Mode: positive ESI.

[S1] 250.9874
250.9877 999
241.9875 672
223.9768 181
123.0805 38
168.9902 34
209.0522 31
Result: Likely inorganic or metal-containing ion. Estimated probability 0.80. tR 84.4 min.

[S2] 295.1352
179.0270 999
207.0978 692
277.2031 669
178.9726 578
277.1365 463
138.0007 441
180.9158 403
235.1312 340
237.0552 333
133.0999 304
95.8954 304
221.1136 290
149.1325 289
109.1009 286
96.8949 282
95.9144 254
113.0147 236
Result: By mass alone: 149.1325 C11H17+, 109.1009 C8H13+. tR 84.4 min.

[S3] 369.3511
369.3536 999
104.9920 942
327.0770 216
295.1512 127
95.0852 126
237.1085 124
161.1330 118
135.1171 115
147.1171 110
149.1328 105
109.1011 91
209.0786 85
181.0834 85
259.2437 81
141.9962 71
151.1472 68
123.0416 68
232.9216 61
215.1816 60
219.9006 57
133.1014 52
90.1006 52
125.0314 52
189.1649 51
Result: By mass alone: 161.1330 C12H17+, 149.1328 C11H17+, 147.1171 C11H15+, 135.1171 C10H15+, 133.1014 C10H13+, 109.1011 C8H13+, 95.0852 C7H11+. tR 83.8 min.

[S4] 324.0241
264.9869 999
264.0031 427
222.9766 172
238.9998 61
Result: Losses from the precursor: C2H4O2 to 264.0031. Formula candidates: C11H12NNaO7P+ (67% of fragment height). tR 84.0 min.

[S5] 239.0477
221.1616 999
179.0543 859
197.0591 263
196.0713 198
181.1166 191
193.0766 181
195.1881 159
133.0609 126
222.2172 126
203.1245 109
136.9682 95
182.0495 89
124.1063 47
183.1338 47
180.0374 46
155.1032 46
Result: Likely inorganic or metal-containing ion. A better scan would help confirm this. Estimated probability 0.78. tR 83.7 min.

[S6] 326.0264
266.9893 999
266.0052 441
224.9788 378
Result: Losses from the precursor: C2H4O2 to 266.0052. Formula candidates: C14H7F3NO5+ (83% of fragment height); C12H12N3O4S2+ (87% of fragment height). tR 83.7 min.

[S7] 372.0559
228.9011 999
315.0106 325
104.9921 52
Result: Likely inorganic or metal-containing ion. A better scan would help confirm this. Estimated probability 0.78. tR 83.8 min.

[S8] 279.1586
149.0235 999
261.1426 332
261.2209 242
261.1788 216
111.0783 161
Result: Ion C16H23O4+, likely [M+H]+ of C16H22O4; structure open. Likely class: Benzene and substituted derivatives. Estimated probability 0.77. tR 83.9 min.
Structure candidates for C16H22O4 [M+H]+, most likely first: Octyl hydrogen phthalate, CCCCCCCCOC(=O)c1ccccc1C(=O)O: 0.26 | Dibutyl phthalate, CCCCOC(=O)c1ccccc1C(=O)OCCCC: 0.04 | MEHP, CCCCC(CC)COC(=O)c1ccccc1C(=O)O: 0.04 | not listed: 0.66
Peaks: 149.0235 = C8H5O3+

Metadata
Sample origin: Homo sapiens
Instrument: LTQ Orbitrap Velos
Treatment: mock infection
Material: Calu-3 2B4 cells
Method: lipidomics, positive mode
Time: 0 hours
Data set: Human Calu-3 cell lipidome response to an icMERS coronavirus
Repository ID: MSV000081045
